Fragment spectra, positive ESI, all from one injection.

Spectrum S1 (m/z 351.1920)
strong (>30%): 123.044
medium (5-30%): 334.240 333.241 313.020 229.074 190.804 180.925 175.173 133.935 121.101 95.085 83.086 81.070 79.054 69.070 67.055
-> Ion formula probably C21H28NaO3+. (p = 0.65). RT = 345 s

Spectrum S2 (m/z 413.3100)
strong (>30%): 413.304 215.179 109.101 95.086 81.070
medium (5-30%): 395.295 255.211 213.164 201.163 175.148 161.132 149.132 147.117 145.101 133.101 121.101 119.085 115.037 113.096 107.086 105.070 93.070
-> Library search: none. No formula scored well. Low-mass fragments fit 109.101 C8H13+, 95.086 C7H11+, 81.070 C6H9+. RT = 359 s

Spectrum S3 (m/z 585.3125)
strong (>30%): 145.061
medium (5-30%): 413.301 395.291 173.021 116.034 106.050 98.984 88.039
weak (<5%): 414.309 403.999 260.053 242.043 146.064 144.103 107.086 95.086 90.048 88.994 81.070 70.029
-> C25H50N2O11P+; most likely C25H49N2O11P as [M+H]+. No structure assigned. (p = 0.74). RT = 344 s.
Ranked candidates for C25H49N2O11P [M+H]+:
CC(C)CCCCCCCCCCCC(O)CC(=O)NCC(=O)NC(COP(=O)(O)OCC(O)CO)C(=O)O (in silico): 0.15
other: 0.85

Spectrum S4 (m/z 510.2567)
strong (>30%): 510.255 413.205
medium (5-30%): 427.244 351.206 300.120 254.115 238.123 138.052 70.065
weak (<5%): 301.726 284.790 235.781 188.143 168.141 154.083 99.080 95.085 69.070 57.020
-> C26H37N3NaO6+; most likely C26H37N3O6 as [M+Na]+. No structure assigned. A better scan would help confirm this. (p = 0.76). RT = 315 s

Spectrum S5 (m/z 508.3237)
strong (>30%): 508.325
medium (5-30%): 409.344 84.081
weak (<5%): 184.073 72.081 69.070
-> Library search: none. No formula scored well. Low-mass fragments fit 84.081 C5H10N+, 72.081 C4H10N+, 69.070 C5H9+. RT = 361 s

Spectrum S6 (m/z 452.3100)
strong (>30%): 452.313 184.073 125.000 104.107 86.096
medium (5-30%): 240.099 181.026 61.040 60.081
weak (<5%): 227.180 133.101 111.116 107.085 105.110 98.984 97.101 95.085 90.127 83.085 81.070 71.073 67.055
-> C22H47NO6P+; most likely C22H46NO6P as [M+H]+. No structure assigned. Class: Glycerophospholipids. (p = 0.97). RT = 349 s

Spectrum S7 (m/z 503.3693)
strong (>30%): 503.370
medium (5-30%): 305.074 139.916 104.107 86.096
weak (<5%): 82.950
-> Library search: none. No formula scored well. Low-mass fragments fit 104.107 C5H14NO+, 86.096 C5H12N+. RT = 362 s

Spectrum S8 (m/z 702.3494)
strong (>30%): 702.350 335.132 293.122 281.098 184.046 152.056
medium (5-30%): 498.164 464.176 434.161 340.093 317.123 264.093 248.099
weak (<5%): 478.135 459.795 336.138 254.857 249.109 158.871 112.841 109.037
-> C33H53N5NaO8S+; most likely C33H53N5O8S as [M+Na]+. No structure assigned. (p = 0.75). RT = 356 s

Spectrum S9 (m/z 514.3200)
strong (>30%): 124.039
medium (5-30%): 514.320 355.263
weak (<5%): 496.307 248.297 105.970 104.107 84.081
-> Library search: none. Formula candidates: C27H48NO6S+ (86% of fragment height). If right, neutral C27H47NO6S, [M+H]+. Low-mass fragments fit 124.039 C6H6NO2+. RT = 348 s

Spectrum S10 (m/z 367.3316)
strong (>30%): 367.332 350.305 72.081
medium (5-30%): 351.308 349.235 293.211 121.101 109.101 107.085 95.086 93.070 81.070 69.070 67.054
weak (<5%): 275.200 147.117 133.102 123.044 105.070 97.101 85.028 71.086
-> A weak lead: FA 18:2;O amide of putrescine, C22H42N2O2, [M+H]+. (p = 0.68). RT = 339 s

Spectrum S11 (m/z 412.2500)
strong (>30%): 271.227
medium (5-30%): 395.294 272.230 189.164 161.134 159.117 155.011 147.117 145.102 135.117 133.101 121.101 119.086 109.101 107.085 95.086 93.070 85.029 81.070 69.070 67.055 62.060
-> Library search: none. Formula candidates: C22H38NO4S+ (86% of fragment height). Low-mass fragments fit 95.086 C7H11+, 81.070 C6H9+, 62.060 C2H8NO+. RT = 318 s

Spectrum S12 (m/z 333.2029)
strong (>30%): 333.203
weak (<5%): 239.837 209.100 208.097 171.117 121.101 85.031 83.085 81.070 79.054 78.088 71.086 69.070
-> C18H30NaO4+; most likely C18H30O4 as [M+Na]+. No structure assigned. Another ion of the same compound would help confirm this. (p = 0.77). RT = 356 s

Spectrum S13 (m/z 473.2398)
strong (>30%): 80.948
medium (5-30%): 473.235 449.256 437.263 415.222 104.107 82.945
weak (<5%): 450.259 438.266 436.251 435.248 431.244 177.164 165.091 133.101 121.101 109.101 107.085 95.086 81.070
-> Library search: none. No formula scored well. Mass differences fit HCl to 437.263. Low-mass fragments fit 104.107 C5H14NO+. RT = 347 s

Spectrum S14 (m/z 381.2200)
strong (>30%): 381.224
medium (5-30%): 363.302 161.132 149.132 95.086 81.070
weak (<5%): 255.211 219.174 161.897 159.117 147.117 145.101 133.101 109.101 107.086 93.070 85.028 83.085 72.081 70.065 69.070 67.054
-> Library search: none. Formula candidates: C20H33N2O3S+ (90% of fragment height). If right, neutral C20H32N2O3S, [M+H]+. Low-mass fragments fit 161.132 C12H17+, 149.132 C11H17+, 95.086 C7H11+. RT = 316 s

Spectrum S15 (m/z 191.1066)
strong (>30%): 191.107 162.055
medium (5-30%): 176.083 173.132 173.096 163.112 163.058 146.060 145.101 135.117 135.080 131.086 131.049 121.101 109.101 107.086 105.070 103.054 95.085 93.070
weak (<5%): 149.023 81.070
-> Composition C12H15O2+; not identified further. (p = 0.99). RT = 317 s

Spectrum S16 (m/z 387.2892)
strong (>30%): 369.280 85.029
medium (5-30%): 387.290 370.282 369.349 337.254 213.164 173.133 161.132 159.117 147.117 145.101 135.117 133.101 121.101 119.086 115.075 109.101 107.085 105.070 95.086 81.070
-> Likely COC(=O)CCC(C)C1CCC2C3C(O)C(O)C4CC(O)CCC4(C)C3CCC12C or a close isomer (C25H42O5, [M+H-2H2O]+). Class: Steroids and steroid derivatives. (p = 0.80). RT = 317 s.
Ranked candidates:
COC(=O)CCC(C)C1CCC2C3C(O)C(O)C4CC(O)CCC4(C)C3CCC12C as [M+H-2H2O]+: 0.11
COC(=O)CCC(C)C1CCC2C3C(O)CC4(O)CC(O)CCC4(C)C3CCC12C as [M+H-2H2O]+: 0.08
COC(=O)CCC(C)C1CCC2C3CC(=O)C4CC(O)CCC4(C)C3CCC12C as [M+H-H2O]+: 0.04
other: 0.77

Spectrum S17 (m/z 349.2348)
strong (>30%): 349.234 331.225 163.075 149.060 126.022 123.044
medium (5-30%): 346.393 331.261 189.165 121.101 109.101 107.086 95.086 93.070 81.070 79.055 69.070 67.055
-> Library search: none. Formula candidates: C19H34NaO4+ (79% of fragment height). Mass differences fit H2O to 331.225. Low-mass fragments fit 123.044 C7H7O2+, 95.086 C7H11+, 81.070 C6H9+. RT = 361 s

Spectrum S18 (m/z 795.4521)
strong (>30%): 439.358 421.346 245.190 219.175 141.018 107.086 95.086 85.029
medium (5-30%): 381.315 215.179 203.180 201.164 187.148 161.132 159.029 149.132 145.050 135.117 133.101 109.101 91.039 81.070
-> C42H67O14+; most likely C42H66O14 as [M+H]+. No structure assigned. (p = 0.86). RT = 320 s.
Ranked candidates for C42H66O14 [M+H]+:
CC1(C)CC(=O)C2(C)CCC3(C)C(=CCC4C5(C)CCC(OC6OC(C(=O)O)C(O)C(O)C6OC6OC(CO)C(O)C(O)C6O)C(C)(CO)C5CCC43C)C2C1: 0.14
other: 0.86

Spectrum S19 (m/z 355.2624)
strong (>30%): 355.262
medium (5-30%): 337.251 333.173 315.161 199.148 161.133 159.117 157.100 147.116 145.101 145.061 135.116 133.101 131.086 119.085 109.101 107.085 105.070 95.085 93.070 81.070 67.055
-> Composition C24H35O2+; not identified further. (p = 0.99). RT = 359 s

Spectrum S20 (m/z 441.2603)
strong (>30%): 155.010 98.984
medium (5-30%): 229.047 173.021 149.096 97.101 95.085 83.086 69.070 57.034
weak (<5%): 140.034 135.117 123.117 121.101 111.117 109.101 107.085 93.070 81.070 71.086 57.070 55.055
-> A weak lead: LPG O-14:1, C20H41O8P, [M+H]+. (p = 0.63). RT = 357 s

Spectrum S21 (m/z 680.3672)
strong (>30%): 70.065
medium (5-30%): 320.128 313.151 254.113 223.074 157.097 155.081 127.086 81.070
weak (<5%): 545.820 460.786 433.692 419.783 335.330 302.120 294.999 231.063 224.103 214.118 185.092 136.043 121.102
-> C33H54N5O8S+; most likely C33H53N5O8S as [M+H]+. No structure assigned. Another ion of the same compound would help confirm this. (p = 0.71). RT = 356 s

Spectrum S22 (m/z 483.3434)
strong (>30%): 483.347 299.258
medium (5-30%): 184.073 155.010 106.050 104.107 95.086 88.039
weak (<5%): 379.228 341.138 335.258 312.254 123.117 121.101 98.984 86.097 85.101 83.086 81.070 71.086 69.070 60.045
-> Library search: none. No formula scored well. Low-mass fragments fit 106.050 C3H8NO3+, 104.107 C5H14NO+, 88.039 C3H6NO2+. RT = 348 s

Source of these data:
Species: Homo sapiens
Mass spectrometer: Q Exactive
Preparation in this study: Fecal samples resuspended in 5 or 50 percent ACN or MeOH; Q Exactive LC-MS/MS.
Extract: 50% methanol
Material: feces
Dataset: Fecal characterization test dataset
